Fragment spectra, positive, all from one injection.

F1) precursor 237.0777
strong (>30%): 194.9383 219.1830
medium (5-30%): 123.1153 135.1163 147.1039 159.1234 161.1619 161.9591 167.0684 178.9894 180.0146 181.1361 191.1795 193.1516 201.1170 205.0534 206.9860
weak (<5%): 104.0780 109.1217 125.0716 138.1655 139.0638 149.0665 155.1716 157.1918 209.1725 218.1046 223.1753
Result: No annotation. Retention 887 s.

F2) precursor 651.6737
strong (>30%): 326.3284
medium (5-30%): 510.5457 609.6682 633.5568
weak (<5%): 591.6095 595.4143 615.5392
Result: Ranked ion formulas (unconfirmed): C42H87N2O2+ (score 0.13, explains 43%). Retention 910 s.

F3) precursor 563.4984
strong (>30%): 95.0849 [C7H11+] 109.1007 [C8H13+] 563.5020 [precursor]
medium (5-30%): 93.0692 [C7H9+] 97.0279 [C5H5O2+] 97.1006 [C7H13+] 107.0851 [C8H11+] 111.1163 [C8H15+] 121.1007 [C9H13+] 123.1164 [C9H15+] 135.1165 [C10H15+] 137.1321 [C10H17+] 147.1161 [C11H15+] 149.1321 [C11H17+] 151.1475 [C11H19+] 163.1476 [C12H19+] 219.1011 219.2104 [C16H27+] 235.0958 237.2207 [C16H29O+] 265.2515 [C18H33O+] 291.1580 423.2880 439.2831
weak (<5%): 119.0852 [C9H11+] 125.1321 [C9H17+] 133.1008 [C10H13+] 139.1111 [C9H15O+] 153.1269 [C10H17O+] 161.1319 [C12H17+] 165.1636 [C12H21+] 205.1947 [C15H25+] 237.0096 245.2255 [C18H29+] 251.2367 [C17H31O+] 263.2356 [C18H31O+]
Result: Tentative composition C36H67O4+. Retention 1009 s.

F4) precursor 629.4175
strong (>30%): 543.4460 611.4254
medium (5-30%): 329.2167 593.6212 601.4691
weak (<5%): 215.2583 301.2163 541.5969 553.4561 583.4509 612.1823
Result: Ion formula C41H57O5+; adduct and structure open. This scan alone may not settle the call. Much of the strong signal is not assigned to this ion. Retention 1055 s.

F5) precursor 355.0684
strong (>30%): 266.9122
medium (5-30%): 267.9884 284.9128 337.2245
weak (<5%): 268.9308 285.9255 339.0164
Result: Likely siloxane background ion. This scan alone may not settle the call. Retention 1261 s.

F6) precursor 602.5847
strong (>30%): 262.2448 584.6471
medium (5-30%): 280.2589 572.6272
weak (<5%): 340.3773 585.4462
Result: Tentative composition C40H76NO2+. Much of the strong signal is not assigned to this ion. Retention 1463 s.

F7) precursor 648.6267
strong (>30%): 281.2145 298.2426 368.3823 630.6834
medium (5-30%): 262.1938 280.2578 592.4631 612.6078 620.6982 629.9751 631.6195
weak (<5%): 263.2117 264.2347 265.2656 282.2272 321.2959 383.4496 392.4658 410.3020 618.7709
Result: Tentative composition C42H82NO3+. Retention 1532 s.

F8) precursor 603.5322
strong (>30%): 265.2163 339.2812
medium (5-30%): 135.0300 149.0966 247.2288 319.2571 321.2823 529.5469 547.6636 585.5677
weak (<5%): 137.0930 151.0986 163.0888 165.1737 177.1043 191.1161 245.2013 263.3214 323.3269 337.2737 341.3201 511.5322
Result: Tentative composition C39H71O4+. Retention 1713 s.

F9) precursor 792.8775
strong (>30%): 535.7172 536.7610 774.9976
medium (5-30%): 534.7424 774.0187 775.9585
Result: Tentative composition C54H112NO+. What was isolated is the M+2 isotope of that ion. Retention 1799 s.

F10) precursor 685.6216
strong (>30%): 384.3254 [C26H42NO+] 386.3407 [C26H44NO+]
medium (5-30%): 105.0694 [C8H9+] 355.2985 [C25H39O+] 401.3516 [C26H45N2O+] 403.3669 [C26H47N2O+]
weak (<5%): 117.0696 131.0853 282.2789 367.2983 667.6416 685.6189 [precursor]
Result: Tentative composition C44H81N2O3+. Retention 1919 s.
Structure candidates for C44H80N2O3 [M+H]+, most likely first: CCCCCCCCCCCCCCCCCC(=O)NCc1cccc(CNC(=O)CCCCCCCCCCC(O)CCCCCC)c1: 0.15; CCCCCCCCCCCCCCCCCC(=O)NCc1ccc(CNC(=O)CCCCCCCCCCC(O)CCCCCC)cc1 (in silico): 0.04; something else: 0.81

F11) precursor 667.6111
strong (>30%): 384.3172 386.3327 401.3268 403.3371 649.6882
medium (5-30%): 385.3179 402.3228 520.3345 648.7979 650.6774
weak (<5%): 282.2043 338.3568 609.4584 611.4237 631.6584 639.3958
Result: Tentative composition C44H79N2O2+. This scan alone may not settle the call. Retention 1933 s.

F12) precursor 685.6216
strong (>30%): 384.3255 [C26H42NO+] 386.3407 [C26H44NO+]
medium (5-30%): 105.0694 [C8H9+] 355.2986 [C25H39O+] 401.3517 [C26H45N2O+] 403.3670 [C26H47N2O+]
weak (<5%): 131.0851 282.2779 367.2990 667.6432 685.6115
Result: Tentative composition C44H81N2O3+. Retention 1948 s.
Structure candidates for C44H80N2O3 [M+H]+, most likely first: CCCCCCCCCCCCCCCCCC(=O)NCc1cccc(CNC(=O)CCCCCCCCCCC(O)CCCCCC)c1: 0.15; CCCCCCCCCCCCCCCCCC(=O)NCc1ccc(CNC(=O)CCCCCCCCCCC(O)CCCCCC)cc1 (in silico): 0.04; something else: 0.81

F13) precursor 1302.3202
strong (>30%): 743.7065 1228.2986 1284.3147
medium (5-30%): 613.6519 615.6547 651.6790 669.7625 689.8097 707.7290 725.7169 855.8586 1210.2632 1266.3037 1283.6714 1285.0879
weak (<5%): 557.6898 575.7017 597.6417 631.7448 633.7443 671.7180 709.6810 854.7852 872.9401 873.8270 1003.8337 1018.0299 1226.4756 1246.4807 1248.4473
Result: Neutral losses: H2O to 1284.3147, 2 H2O to 1266.3037. Retention 2040 s.

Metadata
Source given for the study: soil microbial community
Instrument: LTQ Orbitrap Velos Pro
Material: arid grassland soil
Treatment: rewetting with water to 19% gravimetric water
Time: 10 min after wet-up
Method: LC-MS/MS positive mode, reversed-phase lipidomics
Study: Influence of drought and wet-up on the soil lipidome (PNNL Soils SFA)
Keywords: soil lipidomics, drought, wet-up
